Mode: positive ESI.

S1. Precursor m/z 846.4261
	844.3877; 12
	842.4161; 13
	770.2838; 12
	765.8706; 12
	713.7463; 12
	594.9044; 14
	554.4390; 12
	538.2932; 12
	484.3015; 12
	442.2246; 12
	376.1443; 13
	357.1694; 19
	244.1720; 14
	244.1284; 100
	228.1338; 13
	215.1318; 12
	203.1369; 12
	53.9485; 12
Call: No annotation. tR 241 s.

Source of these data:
Organism or sample type: Mus musculus
Acquired on: maXis
Material: duodenum tissue
Extract: methanol-water (7:3)
Method: C18 reverse phase, ESI positive, maXis impact HD
Genotype: specific pathogen free
Data set: GF vs. SPF Mouse Duodenum
Accession: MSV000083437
